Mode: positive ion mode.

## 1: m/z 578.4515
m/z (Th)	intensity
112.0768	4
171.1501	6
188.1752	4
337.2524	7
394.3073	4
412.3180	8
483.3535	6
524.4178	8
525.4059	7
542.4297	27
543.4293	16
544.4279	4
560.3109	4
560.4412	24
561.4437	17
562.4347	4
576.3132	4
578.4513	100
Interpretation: Tentative composition C33H60N3O5+. (p = 0.80). RT 5.6 min.
Peak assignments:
m/z 188.1752 C9H22N3O+
m/z 394.3073 C24H42O4+•
m/z 483.3535 C30H47N2O3+ (loss of C3H13NO2)
m/z 524.4178 C33H54N3O2+ (loss of 3 H2O)
m/z 525.4059 C33H53N2O3+ (loss of 2 H2O + NH3)
m/z 542.4297 C33H56N3O3+ (loss of 2 H2O)
m/z 560.4412 C33H58N3O4+ (loss of H2O)
m/z 562.4347 C33H58N2O5+•
m/z 578.4513 C33H60N3O5+ precursor
Structure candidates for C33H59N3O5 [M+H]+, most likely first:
CC(=O)NCCCCNCCCNC(=O)CCC(C)C1CCC2C3C(O)C(O)C4CC(O)CCC4(C)C3CCC12C (0.20)
other (0.80)

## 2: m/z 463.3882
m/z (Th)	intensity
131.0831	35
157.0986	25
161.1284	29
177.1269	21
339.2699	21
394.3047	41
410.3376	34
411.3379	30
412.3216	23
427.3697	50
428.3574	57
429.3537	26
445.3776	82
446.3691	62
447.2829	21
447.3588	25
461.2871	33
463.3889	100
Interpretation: Tentative composition C28H51N2O3+. RT 5.7 min.

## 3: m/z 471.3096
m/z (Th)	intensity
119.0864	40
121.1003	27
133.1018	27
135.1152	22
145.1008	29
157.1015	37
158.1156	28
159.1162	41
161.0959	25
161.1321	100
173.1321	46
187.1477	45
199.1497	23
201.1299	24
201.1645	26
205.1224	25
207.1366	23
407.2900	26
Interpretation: Ion C29H43O5+, likely [M+H]+ of C29H42O5; structure open. (p = 0.82). RT 5.7 min.
Peak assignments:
m/z 121.1003 C9H13+
m/z 145.1008 C11H13+
m/z 157.1015 C12H13+
m/z 159.1162 C12H15+
m/z 161.0959 C11H13O+
m/z 161.1321 C12H17+
m/z 173.1321 C13H17+
m/z 187.1477 C14H19+
m/z 205.1224 C13H17O2+
m/z 207.1366 C13H19O2+

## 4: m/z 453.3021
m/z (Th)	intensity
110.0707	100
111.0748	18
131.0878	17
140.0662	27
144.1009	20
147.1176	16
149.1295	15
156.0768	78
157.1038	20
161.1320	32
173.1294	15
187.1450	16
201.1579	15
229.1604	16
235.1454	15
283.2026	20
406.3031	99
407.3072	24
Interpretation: Tentative composition C29H41O4+. Another ion of the same compound would help confirm this. RT 5.7 min.

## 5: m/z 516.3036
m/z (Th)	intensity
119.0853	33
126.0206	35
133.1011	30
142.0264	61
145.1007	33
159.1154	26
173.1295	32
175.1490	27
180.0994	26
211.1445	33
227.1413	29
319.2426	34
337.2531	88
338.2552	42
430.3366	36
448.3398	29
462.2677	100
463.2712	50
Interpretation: By mass alone: 159.1154 C12H15+, 145.1007 C11H13+, 133.1011 C10H13+, 119.0853 C9H11+. No confident formula. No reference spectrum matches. RT 5.7 min.

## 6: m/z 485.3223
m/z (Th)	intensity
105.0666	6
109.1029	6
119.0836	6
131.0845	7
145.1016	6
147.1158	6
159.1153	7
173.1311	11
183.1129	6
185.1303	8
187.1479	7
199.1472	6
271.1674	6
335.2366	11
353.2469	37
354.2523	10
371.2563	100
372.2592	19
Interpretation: Tentative composition C28H46NaO5+. (p = 0.78). RT 5.8 min.
Peak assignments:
m/z 131.0845 C10H11+
m/z 147.1158 C11H15+
m/z 159.1153 C12H15+
m/z 173.1311 C13H17+
m/z 187.1479 C14H19+
m/z 199.1472 C15H19+

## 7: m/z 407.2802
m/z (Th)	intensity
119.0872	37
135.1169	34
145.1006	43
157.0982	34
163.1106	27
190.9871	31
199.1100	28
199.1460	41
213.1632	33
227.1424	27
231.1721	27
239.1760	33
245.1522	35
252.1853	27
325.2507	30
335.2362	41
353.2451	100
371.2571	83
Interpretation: Composition C24H39O5+; not identified further. Much of the strong signal is not assigned to this ion. RT 5.8 min.

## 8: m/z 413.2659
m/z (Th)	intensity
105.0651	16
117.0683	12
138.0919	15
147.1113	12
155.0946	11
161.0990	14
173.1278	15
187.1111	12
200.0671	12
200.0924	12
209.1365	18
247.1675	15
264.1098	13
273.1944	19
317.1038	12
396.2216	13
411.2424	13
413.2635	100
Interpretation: Composition C24H38NaO4+; not identified further. Another ion of the same compound would help confirm this. Much of the strong signal is not assigned to this ion. RT 5.9 min.

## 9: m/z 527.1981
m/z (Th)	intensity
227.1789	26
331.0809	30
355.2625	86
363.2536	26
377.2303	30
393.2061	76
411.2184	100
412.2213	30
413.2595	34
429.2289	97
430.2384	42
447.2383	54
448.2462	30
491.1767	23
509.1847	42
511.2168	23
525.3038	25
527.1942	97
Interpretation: Mass differences fit H2O to 509.1847, 2 H2O to 491.1767, SO3 to 447.2383. No confident formula. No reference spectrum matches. RT 5.9 min.

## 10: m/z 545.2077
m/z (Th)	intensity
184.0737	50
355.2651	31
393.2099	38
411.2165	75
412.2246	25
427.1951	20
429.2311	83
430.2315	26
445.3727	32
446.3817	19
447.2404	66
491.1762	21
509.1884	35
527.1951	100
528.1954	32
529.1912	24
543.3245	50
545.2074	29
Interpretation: Mass differences fit H2O to 527.1951, 3 H2O to 491.1762. No confident formula. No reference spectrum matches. RT 5.9 min.

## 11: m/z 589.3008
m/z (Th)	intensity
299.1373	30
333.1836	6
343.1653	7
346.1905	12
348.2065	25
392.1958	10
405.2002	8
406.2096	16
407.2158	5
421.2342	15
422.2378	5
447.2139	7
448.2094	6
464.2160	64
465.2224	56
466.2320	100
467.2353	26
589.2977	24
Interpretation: Ion C33H41N4O6+, likely [M+H]+ of C33H40N4O6; structure open. Class: Tetrapyrroles and derivatives. (p = 0.85). RT 6.0 min.
Peak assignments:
m/z 299.1373 C17H19N2O3+
m/z 333.1836 C23H25O2+
m/z 343.1653 C19H23N2O4+
m/z 346.1905 C22H24N3O+
m/z 348.2065 C22H26N3O+
m/z 392.1958 C23H26N3O3+
m/z 405.2002 C21H29N2O6+
m/z 406.2096 C24H28N3O3+
m/z 447.2139 C28H31O5+
m/z 448.2094 C27H30NO5+
m/z 464.2160 C26H30N3O5+
m/z 465.2224 C28H33O6+
m/z 466.2320 C26H32N3O5+
m/z 589.2977 C33H41N4O6+ precursor
Structure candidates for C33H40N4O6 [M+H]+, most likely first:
CC=C1C(=CC2=NC(=Cc3[nH]c(CC4NC(=O)C(CC)=C4C)c(C)c3CCC(=O)O)C(CCC(=O)O)=C2C)NC(=O)C1C (in silico) (0.13)
other (0.87)

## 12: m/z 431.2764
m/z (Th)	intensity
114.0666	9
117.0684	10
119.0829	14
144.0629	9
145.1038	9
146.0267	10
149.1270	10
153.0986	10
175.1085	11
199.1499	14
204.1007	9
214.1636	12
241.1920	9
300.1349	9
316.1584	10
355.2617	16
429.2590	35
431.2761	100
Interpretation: Tentative composition C24H40NaO5+. RT 6.0 min.

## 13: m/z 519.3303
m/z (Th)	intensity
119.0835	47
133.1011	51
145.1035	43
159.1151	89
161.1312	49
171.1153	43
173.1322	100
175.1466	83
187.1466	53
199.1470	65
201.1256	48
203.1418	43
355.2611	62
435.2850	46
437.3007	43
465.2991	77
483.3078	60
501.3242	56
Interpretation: Ion C30H47O7+, likely [M+H]+ of C30H46O7; structure open. (p = 0.87). RT 6.0 min.
Peak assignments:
m/z 133.1011 C10H13+
m/z 161.1312 C12H17+
m/z 171.1153 C13H15+
m/z 173.1322 C13H17+
m/z 175.1466 C13H19+
m/z 187.1466 C14H19+
m/z 199.1470 C15H19+
m/z 201.1256 C14H17O+
m/z 203.1418 C14H19O+
m/z 355.2611 C24H35O2+
m/z 435.2850 C29H39O3+ (loss of CH8O4)
m/z 437.3007 C29H41O3+ (loss of CH6O4)
m/z 465.2991 C30H41O4+ (loss of 3 H2O)
m/z 483.3078 C30H43O5+ (loss of 2 H2O)

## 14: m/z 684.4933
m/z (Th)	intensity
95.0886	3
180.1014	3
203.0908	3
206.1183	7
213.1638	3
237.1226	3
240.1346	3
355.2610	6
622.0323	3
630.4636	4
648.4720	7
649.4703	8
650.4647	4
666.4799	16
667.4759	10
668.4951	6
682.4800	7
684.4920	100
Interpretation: Mass differences fit H2O to 666.4799, 2 H2O to 648.4720. No confident formula. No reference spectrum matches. RT 6.1 min.

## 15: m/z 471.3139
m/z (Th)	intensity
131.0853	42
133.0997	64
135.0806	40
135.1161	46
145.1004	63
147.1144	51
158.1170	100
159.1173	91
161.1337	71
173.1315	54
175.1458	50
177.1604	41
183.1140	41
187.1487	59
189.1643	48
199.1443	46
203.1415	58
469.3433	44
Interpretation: By mass alone: 173.1315 C13H17+, 145.1004 C11H13+, 135.1161 C10H15+, 135.0806 C9H11O+, 131.0853 C10H11+. No confident formula. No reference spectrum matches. RT 6.1 min.

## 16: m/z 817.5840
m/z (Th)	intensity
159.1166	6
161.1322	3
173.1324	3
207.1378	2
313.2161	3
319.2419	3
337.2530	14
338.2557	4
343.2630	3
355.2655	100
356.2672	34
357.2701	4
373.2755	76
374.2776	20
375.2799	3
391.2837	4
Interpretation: Composition C48H81O10+; not identified further. RT 6.2 min.

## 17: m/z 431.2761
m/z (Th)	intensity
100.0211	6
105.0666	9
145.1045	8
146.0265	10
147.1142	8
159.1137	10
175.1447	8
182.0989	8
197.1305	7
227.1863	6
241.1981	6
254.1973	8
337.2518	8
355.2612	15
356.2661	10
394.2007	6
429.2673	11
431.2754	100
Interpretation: Composition C24H40NaO5+; not identified further. RT 6.2 min.

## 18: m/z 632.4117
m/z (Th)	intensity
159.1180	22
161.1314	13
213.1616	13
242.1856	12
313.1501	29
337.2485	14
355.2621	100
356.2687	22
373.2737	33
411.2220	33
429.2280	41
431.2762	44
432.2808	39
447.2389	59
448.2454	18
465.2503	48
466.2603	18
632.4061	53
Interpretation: By mass alone: 161.1314 C12H17+. No confident formula. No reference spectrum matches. RT 6.2 min.

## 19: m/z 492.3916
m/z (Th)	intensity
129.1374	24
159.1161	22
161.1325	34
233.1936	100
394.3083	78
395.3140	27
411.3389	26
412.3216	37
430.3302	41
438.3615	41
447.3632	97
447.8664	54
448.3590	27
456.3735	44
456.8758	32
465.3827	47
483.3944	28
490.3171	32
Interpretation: By mass alone: 161.1325 C12H17+, 159.1161 C12H15+, 129.1374 C7H17N2+. No confident formula. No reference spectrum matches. RT 6.3 min.

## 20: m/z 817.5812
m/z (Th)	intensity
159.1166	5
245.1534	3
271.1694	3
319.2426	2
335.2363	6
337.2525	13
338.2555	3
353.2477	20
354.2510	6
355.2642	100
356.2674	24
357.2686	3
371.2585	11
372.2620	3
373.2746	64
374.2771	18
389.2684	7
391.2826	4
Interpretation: Composition C48H81O10+; not identified further. RT 6.3 min.

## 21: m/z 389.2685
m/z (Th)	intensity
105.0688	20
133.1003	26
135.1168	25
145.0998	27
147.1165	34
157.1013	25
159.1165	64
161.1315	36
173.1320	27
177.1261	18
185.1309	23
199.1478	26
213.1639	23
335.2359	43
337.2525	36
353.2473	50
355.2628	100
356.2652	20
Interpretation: Composition C24H37O4+; not identified further. Class: Steroids and steroid derivatives. (p = 1.00). RT 6.3 min.
Peak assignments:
m/z 105.0688 C8H9+
m/z 133.1003 C10H13+
m/z 135.1168 C10H15+
m/z 145.0998 C11H13+
m/z 147.1165 C11H15+
m/z 157.1013 C12H13+
m/z 159.1165 C12H15+
m/z 161.1315 C12H17+
m/z 173.1320 C13H17+
m/z 177.1261 C12H17O+
m/z 185.1309 C14H17+
m/z 199.1478 C15H19+
m/z 213.1639 C16H21+
m/z 335.2359 C24H31O+ (loss of 3 H2O)
m/z 353.2473 C24H33O2+ (loss of 2 H2O)

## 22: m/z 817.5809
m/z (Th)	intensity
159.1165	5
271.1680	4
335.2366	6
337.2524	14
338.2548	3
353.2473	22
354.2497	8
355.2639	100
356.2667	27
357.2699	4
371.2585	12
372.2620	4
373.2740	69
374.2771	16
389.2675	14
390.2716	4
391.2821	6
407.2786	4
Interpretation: Composition C48H81O10+; not identified further. RT 6.3 min.

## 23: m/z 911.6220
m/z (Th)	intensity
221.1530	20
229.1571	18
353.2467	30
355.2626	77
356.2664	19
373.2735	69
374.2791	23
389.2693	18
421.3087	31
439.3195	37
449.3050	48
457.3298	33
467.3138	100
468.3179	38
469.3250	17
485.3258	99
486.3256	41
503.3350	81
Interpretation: No confident formula. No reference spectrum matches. RT 6.4 min.

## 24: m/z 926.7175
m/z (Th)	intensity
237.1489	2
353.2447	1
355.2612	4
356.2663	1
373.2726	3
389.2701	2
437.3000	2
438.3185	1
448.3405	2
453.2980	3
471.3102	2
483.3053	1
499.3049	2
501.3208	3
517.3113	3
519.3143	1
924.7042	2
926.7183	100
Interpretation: No confident formula. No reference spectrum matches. RT 6.4 min.

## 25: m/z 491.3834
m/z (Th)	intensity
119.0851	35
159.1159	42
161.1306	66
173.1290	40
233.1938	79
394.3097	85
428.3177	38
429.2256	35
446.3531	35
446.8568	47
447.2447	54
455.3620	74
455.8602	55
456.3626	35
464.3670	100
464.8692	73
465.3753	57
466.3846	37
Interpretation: Mass differences fit 2 H2O to 455.3620. By mass alone: 159.1159 C12H15+, 119.0851 C9H11+. No confident formula. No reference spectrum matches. RT 6.4 min.

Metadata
Organism: Mus musculus
MS platform: maXis
Study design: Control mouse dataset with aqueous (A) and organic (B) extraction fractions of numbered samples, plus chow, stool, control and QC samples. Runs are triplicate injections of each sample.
Preparation in this study: Aqueous and organic extraction fractions; LC-MS on a Bruker maXis QTOF.
This injection: extract: aqueous
Title: Mouse dataset
Accession: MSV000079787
